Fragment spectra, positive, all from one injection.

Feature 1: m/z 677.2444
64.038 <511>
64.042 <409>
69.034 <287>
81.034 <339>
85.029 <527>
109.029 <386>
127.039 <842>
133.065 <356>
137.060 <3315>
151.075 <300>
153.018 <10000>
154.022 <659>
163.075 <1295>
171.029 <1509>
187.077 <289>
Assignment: By mass alone: 127.039 C6H7O3+, 85.029 C4H5O2+. RT = 2.1 min

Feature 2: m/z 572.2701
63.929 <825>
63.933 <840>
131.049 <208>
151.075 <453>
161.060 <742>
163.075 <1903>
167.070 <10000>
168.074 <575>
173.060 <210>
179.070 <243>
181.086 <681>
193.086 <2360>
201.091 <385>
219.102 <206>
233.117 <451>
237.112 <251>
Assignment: No annotation. RT = 2.2 min

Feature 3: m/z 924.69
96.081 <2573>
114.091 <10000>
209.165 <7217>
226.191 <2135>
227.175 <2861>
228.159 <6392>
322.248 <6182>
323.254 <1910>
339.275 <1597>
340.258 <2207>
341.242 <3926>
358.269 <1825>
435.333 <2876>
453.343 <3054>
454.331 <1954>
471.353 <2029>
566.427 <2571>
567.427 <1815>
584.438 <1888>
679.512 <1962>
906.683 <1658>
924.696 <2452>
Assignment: Best ion formula, uncertain: C48H91N8O9+. What was isolated is the M+1 isotope of that ion. Confidence 0.69. RT = 2.2 min

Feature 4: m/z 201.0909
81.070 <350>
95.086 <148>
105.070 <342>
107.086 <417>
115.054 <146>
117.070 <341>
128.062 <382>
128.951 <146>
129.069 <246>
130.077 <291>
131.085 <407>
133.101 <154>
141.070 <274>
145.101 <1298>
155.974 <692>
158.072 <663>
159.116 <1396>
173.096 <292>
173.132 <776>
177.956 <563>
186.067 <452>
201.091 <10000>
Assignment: By mass alone: 173.096 C12H13O+, 145.101 C11H13+, 141.070 C11H9+, 117.070 C9H9+, 115.054 C9H7+, 107.086 C8H11+, 105.070 C8H9+, 95.086 C7H11+, 81.070 C6H9+. RT = 2.8 min

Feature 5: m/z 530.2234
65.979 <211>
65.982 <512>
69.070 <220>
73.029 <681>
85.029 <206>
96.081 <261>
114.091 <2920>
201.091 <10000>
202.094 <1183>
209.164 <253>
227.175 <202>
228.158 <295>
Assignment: By mass alone: 114.091 C6H12NO+, 73.029 C3H5O2+. RT = 2.8 min

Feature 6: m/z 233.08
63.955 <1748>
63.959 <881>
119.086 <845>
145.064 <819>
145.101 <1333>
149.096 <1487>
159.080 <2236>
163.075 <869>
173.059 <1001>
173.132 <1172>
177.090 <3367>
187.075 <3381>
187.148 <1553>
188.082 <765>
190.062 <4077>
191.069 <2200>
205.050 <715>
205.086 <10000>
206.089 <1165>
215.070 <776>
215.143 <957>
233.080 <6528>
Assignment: By mass alone: 149.096 C10H13O+, 119.086 C9H11+. RT = 2.8 min

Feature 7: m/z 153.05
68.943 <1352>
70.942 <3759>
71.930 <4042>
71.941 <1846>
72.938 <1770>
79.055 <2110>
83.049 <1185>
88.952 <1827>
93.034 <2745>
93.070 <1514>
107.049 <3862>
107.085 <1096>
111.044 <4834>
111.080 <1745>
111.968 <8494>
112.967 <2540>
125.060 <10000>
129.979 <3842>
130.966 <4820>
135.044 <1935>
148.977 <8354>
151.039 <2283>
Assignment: By mass alone: 93.070 C7H9+, 79.055 C6H7+. RT = 2.9 min

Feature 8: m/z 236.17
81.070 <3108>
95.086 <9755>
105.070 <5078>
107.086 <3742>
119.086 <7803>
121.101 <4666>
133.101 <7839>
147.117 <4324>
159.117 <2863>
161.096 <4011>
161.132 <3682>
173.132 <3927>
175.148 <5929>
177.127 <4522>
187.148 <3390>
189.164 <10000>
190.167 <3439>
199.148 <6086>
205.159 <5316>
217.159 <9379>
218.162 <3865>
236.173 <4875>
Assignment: Unassigned. RT = 2.9 min

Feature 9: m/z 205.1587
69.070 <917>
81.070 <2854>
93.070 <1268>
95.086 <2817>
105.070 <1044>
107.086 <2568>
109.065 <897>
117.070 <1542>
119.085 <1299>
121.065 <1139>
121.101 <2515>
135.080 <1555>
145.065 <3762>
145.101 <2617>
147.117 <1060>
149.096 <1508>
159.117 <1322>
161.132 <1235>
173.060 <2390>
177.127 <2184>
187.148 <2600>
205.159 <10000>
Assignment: By mass alone: 159.117 C12H15+, 149.096 C10H13O+, 147.117 C11H15+, 145.101 C11H13+, 135.080 C9H11O+, 121.065 C8H9O+, 119.085 C9H11+, 117.070 C9H9+, 109.065 C7H9O+, 107.086 C8H11+, 105.070 C8H9+, 95.086 C7H11+, 93.070 C7H9+, 81.070 C6H9+, 69.070 C5H9+. RT = 3.0 min

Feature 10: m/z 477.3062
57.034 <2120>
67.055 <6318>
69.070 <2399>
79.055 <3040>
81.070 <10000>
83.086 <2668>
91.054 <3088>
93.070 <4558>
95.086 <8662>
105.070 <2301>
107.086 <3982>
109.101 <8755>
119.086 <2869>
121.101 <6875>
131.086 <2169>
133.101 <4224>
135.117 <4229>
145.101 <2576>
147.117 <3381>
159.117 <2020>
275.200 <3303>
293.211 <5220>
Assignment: By mass alone: 159.117 C12H15+, 147.117 C11H15+, 145.101 C11H13+, 131.086 C10H11+, 119.086 C9H11+, 109.101 C8H13+, 107.086 C8H11+, 105.070 C8H9+, 95.086 C7H11+, 93.070 C7H9+, 91.054 C7H7+, 83.086 C6H11+, 81.070 C6H9+, 79.055 C6H7+, 69.070 C5H9+, 67.055 C5H7+. Commonly read as 91.054 (benzyl or tropylium), though other structures fit. RT = 3.0 min

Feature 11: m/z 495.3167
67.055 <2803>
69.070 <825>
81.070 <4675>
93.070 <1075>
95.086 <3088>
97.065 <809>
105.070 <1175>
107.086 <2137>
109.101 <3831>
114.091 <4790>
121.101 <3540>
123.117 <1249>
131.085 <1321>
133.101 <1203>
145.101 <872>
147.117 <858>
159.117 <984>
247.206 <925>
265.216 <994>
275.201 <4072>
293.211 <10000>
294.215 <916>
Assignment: By mass alone: 159.117 C12H15+, 147.117 C11H15+, 145.101 C11H13+, 131.085 C10H11+, 123.117 C9H15+, 114.091 C6H12NO+, 109.101 C8H13+, 107.086 C8H11+, 105.070 C8H9+, 97.065 C6H9O+, 95.086 C7H11+, 93.070 C7H9+, 81.070 C6H9+, 69.070 C5H9+, 67.055 C5H7+. RT = 3.0 min

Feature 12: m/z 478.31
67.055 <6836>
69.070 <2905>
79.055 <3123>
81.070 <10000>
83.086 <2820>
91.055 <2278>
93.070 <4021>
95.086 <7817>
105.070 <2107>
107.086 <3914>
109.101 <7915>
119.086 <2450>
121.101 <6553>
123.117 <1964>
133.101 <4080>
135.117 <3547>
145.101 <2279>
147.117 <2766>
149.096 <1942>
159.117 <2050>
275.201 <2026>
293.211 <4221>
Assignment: By mass alone: 159.117 C12H15+, 149.096 C10H13O+, 147.117 C11H15+, 145.101 C11H13+, 123.117 C9H15+, 119.086 C9H11+, 109.101 C8H13+, 107.086 C8H11+, 105.070 C8H9+, 95.086 C7H11+, 93.070 C7H9+, 91.055 C7H7+, 83.086 C6H11+, 81.070 C6H9+, 79.055 C6H7+, 69.070 C5H9+, 67.055 C5H7+. Commonly read as 91.055 (benzyl or tropylium), though other structures fit. RT = 3.0 min

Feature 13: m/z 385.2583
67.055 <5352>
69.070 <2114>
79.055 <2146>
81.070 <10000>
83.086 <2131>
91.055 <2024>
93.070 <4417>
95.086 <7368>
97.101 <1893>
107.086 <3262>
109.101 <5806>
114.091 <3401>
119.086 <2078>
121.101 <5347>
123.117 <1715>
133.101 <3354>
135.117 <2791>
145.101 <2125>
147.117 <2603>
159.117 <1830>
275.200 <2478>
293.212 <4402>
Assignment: By mass alone: 159.117 C12H15+, 147.117 C11H15+, 145.101 C11H13+, 123.117 C9H15+, 119.086 C9H11+, 114.091 C6H12NO+, 109.101 C8H13+, 107.086 C8H11+, 97.101 C7H13+, 95.086 C7H11+, 93.070 C7H9+, 91.055 C7H7+, 83.086 C6H11+, 81.070 C6H9+, 79.055 C6H7+, 69.070 C5H9+, 67.055 C5H7+. Commonly read as 91.055 (benzyl or tropylium), though other structures fit. RT = 3.0 min

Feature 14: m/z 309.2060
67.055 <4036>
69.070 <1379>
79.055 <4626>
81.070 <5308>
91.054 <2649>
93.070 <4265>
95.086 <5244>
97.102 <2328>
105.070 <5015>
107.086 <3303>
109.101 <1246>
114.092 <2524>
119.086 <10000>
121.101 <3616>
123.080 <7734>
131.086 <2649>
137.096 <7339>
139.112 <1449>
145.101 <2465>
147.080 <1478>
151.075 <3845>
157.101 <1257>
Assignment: By mass alone: 145.101 C11H13+, 139.112 C9H15O+, 137.096 C9H13O+, 131.086 C10H11+, 123.080 C8H11O+, 119.086 C9H11+, 114.092 C6H12NO+, 109.101 C8H13+, 107.086 C8H11+, 105.070 C8H9+, 97.102 C7H13+, 95.086 C7H11+, 93.070 C7H9+, 91.054 C7H7+, 81.070 C6H9+, 79.055 C6H7+, 69.070 C5H9+, 67.055 C5H7+. Commonly read as 91.054 (benzyl or tropylium), though other structures fit. RT = 3.0 min

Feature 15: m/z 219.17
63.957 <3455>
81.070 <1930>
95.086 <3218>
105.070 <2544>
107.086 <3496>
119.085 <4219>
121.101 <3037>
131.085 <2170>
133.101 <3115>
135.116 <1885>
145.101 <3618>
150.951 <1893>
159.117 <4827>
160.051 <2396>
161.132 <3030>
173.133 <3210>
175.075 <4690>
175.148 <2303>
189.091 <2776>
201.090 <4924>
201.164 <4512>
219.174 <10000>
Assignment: By mass alone: 95.086 C7H11+. RT = 3.1 min

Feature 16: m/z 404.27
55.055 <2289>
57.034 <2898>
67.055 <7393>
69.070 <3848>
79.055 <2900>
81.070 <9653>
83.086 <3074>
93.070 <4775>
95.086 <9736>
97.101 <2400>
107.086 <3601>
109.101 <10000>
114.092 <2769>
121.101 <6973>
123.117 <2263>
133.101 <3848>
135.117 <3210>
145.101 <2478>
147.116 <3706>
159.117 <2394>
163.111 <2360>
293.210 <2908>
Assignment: By mass alone: 159.117 C12H15+, 145.101 C11H13+, 123.117 C9H15+, 114.092 C6H12NO+, 109.101 C8H13+, 107.086 C8H11+, 97.101 C7H13+, 95.086 C7H11+, 93.070 C7H9+, 83.086 C6H11+, 81.070 C6H9+, 79.055 C6H7+, 69.070 C5H9+, 67.055 C5H7+, 55.055 C4H7+. RT = 3.1 min

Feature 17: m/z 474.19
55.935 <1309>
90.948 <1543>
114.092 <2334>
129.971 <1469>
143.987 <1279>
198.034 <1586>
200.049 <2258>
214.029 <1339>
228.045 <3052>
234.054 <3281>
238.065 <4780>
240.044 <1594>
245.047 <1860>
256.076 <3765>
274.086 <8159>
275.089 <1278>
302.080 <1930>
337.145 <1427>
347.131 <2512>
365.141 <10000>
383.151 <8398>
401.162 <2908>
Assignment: By mass alone: 114.092 C6H12NO+. RT = 3.2 min

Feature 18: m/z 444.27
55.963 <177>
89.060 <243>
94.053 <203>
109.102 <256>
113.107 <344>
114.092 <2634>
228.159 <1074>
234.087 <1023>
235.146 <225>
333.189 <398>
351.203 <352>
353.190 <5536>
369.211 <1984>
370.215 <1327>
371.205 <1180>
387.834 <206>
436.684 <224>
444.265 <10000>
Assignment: By mass alone: 114.092 C6H12NO+, 113.107 C6H13N2+. RT = 3.2 min

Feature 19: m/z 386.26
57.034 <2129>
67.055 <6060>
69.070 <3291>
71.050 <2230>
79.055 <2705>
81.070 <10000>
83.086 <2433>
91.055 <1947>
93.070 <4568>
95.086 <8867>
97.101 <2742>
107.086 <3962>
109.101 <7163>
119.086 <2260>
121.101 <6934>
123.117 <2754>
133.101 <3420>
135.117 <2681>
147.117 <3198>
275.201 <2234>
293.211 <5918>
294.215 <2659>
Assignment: By mass alone: 147.117 C11H15+, 123.117 C9H15+, 119.086 C9H11+, 109.101 C8H13+, 107.086 C8H11+, 97.101 C7H13+, 95.086 C7H11+, 93.070 C7H9+, 91.055 C7H7+, 83.086 C6H11+, 81.070 C6H9+, 79.055 C6H7+, 71.050 C4H7O+, 69.070 C5H9+, 67.055 C5H7+. Commonly read as 91.055 (benzyl or tropylium), though other structures fit. RT = 3.2 min

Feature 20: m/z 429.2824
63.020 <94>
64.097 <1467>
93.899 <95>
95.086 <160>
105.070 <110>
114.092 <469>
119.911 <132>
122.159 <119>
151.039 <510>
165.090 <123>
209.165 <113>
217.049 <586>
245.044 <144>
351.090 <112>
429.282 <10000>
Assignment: By mass alone: 114.092 C6H12NO+, 105.070 C8H9+, 95.086 C7H11+. RT = 3.3 min

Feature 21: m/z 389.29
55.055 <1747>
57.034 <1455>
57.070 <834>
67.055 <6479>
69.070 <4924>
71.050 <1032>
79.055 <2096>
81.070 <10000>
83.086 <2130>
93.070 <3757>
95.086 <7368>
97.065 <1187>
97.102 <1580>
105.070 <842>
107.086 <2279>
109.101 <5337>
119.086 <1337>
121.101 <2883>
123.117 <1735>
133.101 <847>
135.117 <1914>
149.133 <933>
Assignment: By mass alone: 149.133 C11H17+, 123.117 C9H15+, 119.086 C9H11+, 109.101 C8H13+, 107.086 C8H11+, 105.070 C8H9+, 97.102 C7H13+, 97.065 C6H9O+, 95.086 C7H11+, 93.070 C7H9+, 83.086 C6H11+, 81.070 C6H9+, 79.055 C6H7+, 71.050 C4H7O+, 69.070 C5H9+, 67.055 C5H7+, 57.070 C4H9+, 57.034 C3H5O+. RT = 3.3 min

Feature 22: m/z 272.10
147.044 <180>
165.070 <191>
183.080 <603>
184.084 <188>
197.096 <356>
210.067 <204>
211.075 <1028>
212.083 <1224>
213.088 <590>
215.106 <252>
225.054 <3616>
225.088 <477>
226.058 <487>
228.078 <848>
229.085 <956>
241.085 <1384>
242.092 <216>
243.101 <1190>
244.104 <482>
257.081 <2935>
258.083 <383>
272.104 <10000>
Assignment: Best ion formula, uncertain: C16H15O4+. What was isolated is the M+1 isotope of that ion. Confidence 0.75. RT = 3.3 min

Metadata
Organism: Euphorbiaceae
Acquired on: Q-Exactive Plus
Preparation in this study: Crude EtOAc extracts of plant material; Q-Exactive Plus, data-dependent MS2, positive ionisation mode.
Setting: New Caledonia
Extract: ethyl acetate
Material: plant crude extract
Method: Q-Exactive Plus, ddMS2, positive mode
Study: New Caledonian Euphorbiaceae part1
Repository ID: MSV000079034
